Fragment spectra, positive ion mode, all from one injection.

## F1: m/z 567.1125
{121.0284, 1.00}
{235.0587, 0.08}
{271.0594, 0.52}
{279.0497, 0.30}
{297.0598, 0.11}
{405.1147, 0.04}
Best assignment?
Candidate ion formulas, none certain: C23H28NaO13S+, score 0.37. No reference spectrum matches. Elutes at 5.8 min.

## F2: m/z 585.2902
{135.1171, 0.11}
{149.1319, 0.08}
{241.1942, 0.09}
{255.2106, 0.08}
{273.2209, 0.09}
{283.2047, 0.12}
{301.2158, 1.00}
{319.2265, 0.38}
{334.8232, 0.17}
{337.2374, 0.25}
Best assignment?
Ion C29H45O12+, likely [M+H]+ of C29H44O12; structure open. Elutes at 6.1 min.
Fragment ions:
- 135.1171 = C10H15+
- 149.1319 = C11H17+
- 241.1942 = C18H25+
- 255.2106 = C19H27+
- 273.2209 = C19H29O+
- 283.2047 = C20H27O+
- 301.2158 = C20H29O2+
- 319.2265 = C20H31O3+
- 337.2374 = C20H33O4+

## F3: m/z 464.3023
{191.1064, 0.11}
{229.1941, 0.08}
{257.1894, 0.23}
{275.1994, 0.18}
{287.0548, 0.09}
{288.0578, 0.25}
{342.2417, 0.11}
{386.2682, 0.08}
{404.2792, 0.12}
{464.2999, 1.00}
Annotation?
Best ion formula, uncertain: C26H42NO6+. Elutes at 6.1 min.
Fragment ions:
- 191.1064 = C12H15O2+
- 229.1941 = C17H25+
- 257.1894 = C18H25O+
- 275.1994 = C18H27O2+
- 342.2417 = C22H32NO2+
- 386.2682 = C24H36NO3+ loss of C2H6O3
- 404.2792 = C24H38NO4+ loss of C2H4O2
- 464.2999 = C26H42NO6+ (precursor)

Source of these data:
Organism: Vitex agnus-castus
MS platform: Orbitrap Fusion
Setting: botanical garden, adult live plants
Material: flower
Project: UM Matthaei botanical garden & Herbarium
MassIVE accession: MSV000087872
